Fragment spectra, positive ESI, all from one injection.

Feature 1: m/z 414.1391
201.092: 16.2 (C13H13O2+)
243.102: 20.3 (C15H15O3+)
245.081: 16.7 (C14H13O4+)
269.118: 15.2 (C17H17O3+)
271.096: 15.2 (C16H15O4+)
287.093: 24.2 (C16H15O5+)
305.101: 20.4
315.087: 32.2 (C17H15O6+)
315.123: 18.9
333.098: 55.6 (C17H17O7+)
333.135: 20.9
343.084: 17.4
343.118: 19.5
351.108: 39.0 (C17H19O8+)
361.091: 65.4
361.134: 27.3
378.120: 26.8 (C18H20NO8+)
379.101: 100.0
379.142: 33.6
396.130: 27.8 (C18H22NO9+)
397.111: 66.1
414.139: 53.6 (C18H24NO10+ precursor)
Interpretation: The ion is C18H24NO10+. Estimated probability 0.96. RT = 133 s

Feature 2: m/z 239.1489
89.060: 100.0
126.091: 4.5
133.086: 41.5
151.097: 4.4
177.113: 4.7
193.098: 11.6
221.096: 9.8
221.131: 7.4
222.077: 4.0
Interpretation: Tentative formulas, best first: C10H23O6+ (55% of fragment height). The first would be C10H22O6 as [M+H]+. If C10H23O6+: peaks explained: 177.113 C8H17O4+, 151.097 C6H15O4+, 89.060 C4H9O2+. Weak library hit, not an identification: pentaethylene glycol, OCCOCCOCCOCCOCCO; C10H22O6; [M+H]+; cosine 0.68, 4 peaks. RT = 112 s

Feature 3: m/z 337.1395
105.070: 4.1 (C8H9+)
111.044: 3.7 (C6H7O2+)
124.076: 3.3 (C7H10NO+)
157.102: 3.6 (C12H13+)
203.107: 3.7 (C13H15O2+)
232.098: 4.1 (C13H14NO3+)
273.121: 5.6 (C12H19NO6+•)
274.108: 4.8 (C15H16NO4+)
275.102: 3.5
275.140: 6.3 (C15H19N2O3+)
277.117: 6.0
291.097: 7.4
291.133: 7.2
292.120: 4.1
293.150: 4.1 (C15H21N2O4+)
301.081: 3.9
301.117: 8.0
319.092: 12.9
319.129: 37.3 (C16H19N2O5+)
319.166: 4.1
320.119: 8.0
337.141: 100.0 (C16H21N2O6+ precursor)
Interpretation: Tentative composition C16H21N2O6+. Estimated probability 0.85. RT = 111 s

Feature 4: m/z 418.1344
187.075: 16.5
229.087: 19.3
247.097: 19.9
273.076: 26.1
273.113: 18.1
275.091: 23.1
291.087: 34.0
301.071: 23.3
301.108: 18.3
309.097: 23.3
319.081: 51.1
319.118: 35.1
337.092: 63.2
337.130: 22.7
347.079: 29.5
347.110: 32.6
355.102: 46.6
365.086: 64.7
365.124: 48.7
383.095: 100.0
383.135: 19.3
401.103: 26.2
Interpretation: Tentative composition C17H24NO11+. RT = 113 s

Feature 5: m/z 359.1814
84.082: 3.6 (C5H10N+)
86.097: 3.0 (C5H12N+)
129.103: 5.1 (C6H13N2O+)
131.086: 1.2 (C10H11+)
185.095: 1.2
186.101: 4.9
189.091: 1.2 (C12H13O2+)
200.116: 1.7
227.139: 20.2 (C11H19N2O3+)
245.113: 1.4 (C10H17N2O5+)
271.129: 17.2 (C12H19N2O5+)
277.071: 1.3
277.109: 1.3 (C15H17O5+)
278.107: 1.7
296.113: 2.0 (C14H18NO6+)
300.168: 10.5 (C14H24N2O5+•)
306.103: 2.2
324.077: 1.3
324.111: 3.6
342.122: 3.9
344.158: 7.0 (C15H24N2O7+•)
359.183: 100.0 (C16H27N2O7+ precursor)
Interpretation: Tentative composition C16H27N2O7+. This scan alone may not settle the call. Estimated probability 0.73. RT = 128 s

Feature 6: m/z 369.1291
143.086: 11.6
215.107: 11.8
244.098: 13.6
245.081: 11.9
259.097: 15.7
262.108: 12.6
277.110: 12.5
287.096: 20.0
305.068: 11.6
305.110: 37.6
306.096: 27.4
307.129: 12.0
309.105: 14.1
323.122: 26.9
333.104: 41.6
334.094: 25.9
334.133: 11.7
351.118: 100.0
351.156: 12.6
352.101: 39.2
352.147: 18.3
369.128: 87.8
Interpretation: Small ions: 143.086 C11H11+. No formula scored well. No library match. RT = 113 s

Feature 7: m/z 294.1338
83.050: 1.7 (C5H7O+)
84.081: 3.4 (C5H10N+)
113.060: 1.6 (C6H9O2+)
120.081: 4.4 (C8H10N+)
156.102: 1.9 (C8H14NO2+)
162.091: 21.9 (C10H12NO+)
164.108: 1.9 (C10H14NO+)
188.108: 1.6 (C12H14NO+)
220.098: 1.6 (C12H14NO3+)
221.118: 1.8 (C13H17O3+)
230.082: 1.8 (C13H12NO3+)
232.097: 1.8 (C13H14NO3+)
234.113: 8.6 (C13H16NO3+)
248.093: 2.1 (C13H14NO4+)
248.129: 2.0 (C14H18NO3+)
258.114: 2.0 (C15H16NO3+)
276.088: 3.6
276.126: 6.3
276.161: 2.1
277.119: 2.7
283.120: 7.9
294.135: 100.0 (C15H20NO5+ precursor)
Interpretation: C15H20NO5+; most likely C15H19NO5 as [M+H]+. No structure assigned. Estimated probability 0.80. RT = 116 s

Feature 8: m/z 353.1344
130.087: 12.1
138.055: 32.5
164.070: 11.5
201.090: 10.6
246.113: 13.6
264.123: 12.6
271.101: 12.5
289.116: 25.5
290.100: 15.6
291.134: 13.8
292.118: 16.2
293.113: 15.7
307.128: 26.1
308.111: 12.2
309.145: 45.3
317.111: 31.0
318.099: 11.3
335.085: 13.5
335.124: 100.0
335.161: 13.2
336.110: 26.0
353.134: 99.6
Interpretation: Tentative composition C16H21N2O7+. RT = 135 s

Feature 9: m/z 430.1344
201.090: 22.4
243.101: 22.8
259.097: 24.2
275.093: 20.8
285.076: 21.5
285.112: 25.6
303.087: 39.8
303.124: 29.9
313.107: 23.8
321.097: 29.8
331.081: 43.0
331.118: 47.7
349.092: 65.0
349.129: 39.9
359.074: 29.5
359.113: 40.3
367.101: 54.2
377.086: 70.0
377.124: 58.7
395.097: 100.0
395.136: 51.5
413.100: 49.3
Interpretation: C18H24NO11+; most likely C18H20O11 as [M+NH4]+. No structure assigned. RT = 138 s

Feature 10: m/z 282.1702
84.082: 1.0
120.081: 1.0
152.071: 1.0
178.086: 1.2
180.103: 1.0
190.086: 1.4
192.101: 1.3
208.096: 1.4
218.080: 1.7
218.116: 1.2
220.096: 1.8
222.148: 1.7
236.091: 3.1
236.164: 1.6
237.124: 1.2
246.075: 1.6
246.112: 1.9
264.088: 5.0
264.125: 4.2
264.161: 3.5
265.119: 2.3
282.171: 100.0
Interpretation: C15H24NO4+; most likely C15H23NO4 as [M+H]+. No structure assigned. RT = 138 s

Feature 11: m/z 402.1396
213.092: 14.9 (C14H13O2+)
229.085: 19.6
231.101: 19.0
247.095: 16.6
257.081: 25.2 (C15H13O4+)
259.097: 21.6 (C15H15O4+)
261.075: 18.8
275.092: 38.6 (C15H15O5+)
285.076: 18.8 (C16H13O5+)
293.102: 26.5 (C15H17O6+)
303.087: 45.9 (C16H15O6+)
303.123: 25.9
321.098: 69.2 (C16H17O7+)
321.134: 17.1
331.082: 26.3 (C17H15O7+)
331.118: 21.7
339.108: 41.3 (C16H19O8+)
349.093: 73.0 (C17H17O8+)
349.129: 30.4
367.101: 100.0
367.140: 27.3
385.112: 45.1
Interpretation: C17H24NO10+; most likely C17H20O10 as [M+NH4]+. No structure assigned. Estimated probability 0.93. RT = 120 s

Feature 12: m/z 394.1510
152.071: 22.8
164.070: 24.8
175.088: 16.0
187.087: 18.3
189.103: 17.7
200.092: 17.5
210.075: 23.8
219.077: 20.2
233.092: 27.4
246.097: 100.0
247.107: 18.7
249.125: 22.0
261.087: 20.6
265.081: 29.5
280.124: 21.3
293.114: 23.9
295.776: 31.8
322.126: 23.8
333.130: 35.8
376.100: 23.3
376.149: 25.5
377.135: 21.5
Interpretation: Small ions: 152.071 C8H10NO2+. No formula scored well. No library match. RT = 119 s

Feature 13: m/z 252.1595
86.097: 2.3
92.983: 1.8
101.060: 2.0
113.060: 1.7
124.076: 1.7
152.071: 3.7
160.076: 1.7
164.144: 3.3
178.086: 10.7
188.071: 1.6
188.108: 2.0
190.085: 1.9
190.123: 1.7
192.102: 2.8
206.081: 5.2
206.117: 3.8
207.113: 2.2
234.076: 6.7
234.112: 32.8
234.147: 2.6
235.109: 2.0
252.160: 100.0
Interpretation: Tentative composition C14H22NO3+. RT = 127 s

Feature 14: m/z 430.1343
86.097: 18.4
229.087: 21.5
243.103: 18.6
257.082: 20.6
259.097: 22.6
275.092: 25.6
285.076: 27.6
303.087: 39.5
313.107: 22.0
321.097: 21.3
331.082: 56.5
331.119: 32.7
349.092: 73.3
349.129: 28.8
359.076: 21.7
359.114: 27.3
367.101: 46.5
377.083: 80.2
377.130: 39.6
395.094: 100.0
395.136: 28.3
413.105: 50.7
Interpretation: C18H24NO11+; most likely C18H20O11 as [M+NH4]+. No structure assigned. RT = 110 s

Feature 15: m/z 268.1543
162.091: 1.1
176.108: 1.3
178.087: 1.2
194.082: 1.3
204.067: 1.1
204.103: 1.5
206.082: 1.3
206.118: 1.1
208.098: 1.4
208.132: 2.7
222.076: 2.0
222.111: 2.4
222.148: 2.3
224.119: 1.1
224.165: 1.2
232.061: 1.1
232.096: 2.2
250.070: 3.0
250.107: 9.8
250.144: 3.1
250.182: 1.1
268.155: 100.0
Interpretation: The ion is C14H22NO4+. RT = 111 s

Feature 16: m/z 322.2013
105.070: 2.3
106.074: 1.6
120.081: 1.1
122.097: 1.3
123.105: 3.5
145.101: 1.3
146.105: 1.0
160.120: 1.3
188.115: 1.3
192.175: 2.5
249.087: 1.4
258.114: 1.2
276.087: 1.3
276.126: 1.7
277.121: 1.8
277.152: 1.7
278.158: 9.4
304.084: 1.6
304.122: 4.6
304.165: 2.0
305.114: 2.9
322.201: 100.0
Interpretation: Tentative composition C18H28NO4+. RT = 133 s

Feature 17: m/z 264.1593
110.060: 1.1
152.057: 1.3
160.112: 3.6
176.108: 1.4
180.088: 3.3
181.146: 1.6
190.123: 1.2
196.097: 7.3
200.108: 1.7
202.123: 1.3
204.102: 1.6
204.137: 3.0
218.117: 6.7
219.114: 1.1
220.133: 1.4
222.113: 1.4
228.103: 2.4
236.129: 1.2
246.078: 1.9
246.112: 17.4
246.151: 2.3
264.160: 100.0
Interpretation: Tentative composition C15H22NO3+. This scan alone may not settle the call. RT = 121 s

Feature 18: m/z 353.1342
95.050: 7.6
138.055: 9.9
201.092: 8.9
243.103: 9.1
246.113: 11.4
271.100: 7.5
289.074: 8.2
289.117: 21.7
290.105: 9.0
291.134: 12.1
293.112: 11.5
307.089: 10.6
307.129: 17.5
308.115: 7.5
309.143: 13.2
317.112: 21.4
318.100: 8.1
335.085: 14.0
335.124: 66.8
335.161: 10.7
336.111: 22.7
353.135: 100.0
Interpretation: Tentative composition C16H21N2O7+. RT = 114 s

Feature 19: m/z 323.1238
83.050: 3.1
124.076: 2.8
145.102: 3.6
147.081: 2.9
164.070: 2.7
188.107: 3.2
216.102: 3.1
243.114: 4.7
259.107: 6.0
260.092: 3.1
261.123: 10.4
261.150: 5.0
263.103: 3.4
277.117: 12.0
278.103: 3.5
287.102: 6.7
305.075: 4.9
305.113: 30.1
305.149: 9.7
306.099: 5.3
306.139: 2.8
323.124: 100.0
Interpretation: The ion is C15H19N2O6+. RT = 111 s

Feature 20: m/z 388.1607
86.097: 15.7
217.087: 24.3
243.066: 15.3 (C14H11O4+)
245.081: 18.5 (C14H13O4+)
261.076: 25.0 (C14H13O5+)
261.113: 19.0 (C15H17O4+)
271.097: 20.0 (C16H15O4+)
279.087: 23.8 (C14H15O6+)
289.071: 35.3 (C15H13O6+)
289.107: 42.0 (C16H17O5+)
307.082: 68.1 (C15H15O7+)
307.118: 47.2 (C16H19O6+)
317.065: 16.9
317.102: 32.2 (C17H17O6+)
325.092: 57.2 (C15H17O8+)
325.130: 19.0 (C16H21O7+)
335.076: 52.2
335.113: 63.9 (C17H19O7+)
353.087: 100.0
353.124: 62.6 (C17H21O8+)
371.094: 48.8
371.143: 21.8
Interpretation: C17H26NO9+; most likely C17H22O9 as [M+NH4]+. No structure assigned. Estimated probability 0.96. RT = 123 s

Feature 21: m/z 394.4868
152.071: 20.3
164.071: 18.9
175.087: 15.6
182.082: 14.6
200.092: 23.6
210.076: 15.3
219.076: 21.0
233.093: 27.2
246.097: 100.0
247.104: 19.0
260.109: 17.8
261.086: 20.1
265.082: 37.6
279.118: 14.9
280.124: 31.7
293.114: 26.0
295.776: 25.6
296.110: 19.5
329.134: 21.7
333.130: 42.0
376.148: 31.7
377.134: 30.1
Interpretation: Small ions: 152.071 C8H10NO2+. No formula scored well. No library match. RT = 125 s

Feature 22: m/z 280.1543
120.081: 1.4 (C8H10N+)
134.097: 1.9 (C9H12N+)
138.128: 1.6 (C9H16N+)
162.092: 1.7 (C10H12NO+)
164.071: 4.8 (C9H10NO2+)
175.075: 1.5 (C11H11O2+)
182.118: 2.7 (C10H16NO2+)
216.103: 2.0 (C13H14NO2+)
218.081: 1.4 (C12H12NO3+)
220.097: 1.4 (C12H14NO3+)
220.134: 1.9 (C13H18NO2+)
234.077: 2.0
234.111: 2.3
234.149: 2.9
244.098: 1.4
248.092: 1.8
262.071: 3.9
262.109: 6.1
262.145: 5.0 (C15H20NO3+)
262.182: 1.4
263.103: 2.4
280.155: 100.0 (C15H22NO4+ precursor)
Interpretation: The ion is C15H22NO4+. Estimated probability 0.95. RT = 114 s

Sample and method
Source given for the study: environmental samples
Acquired on: Q Exactive
Preparation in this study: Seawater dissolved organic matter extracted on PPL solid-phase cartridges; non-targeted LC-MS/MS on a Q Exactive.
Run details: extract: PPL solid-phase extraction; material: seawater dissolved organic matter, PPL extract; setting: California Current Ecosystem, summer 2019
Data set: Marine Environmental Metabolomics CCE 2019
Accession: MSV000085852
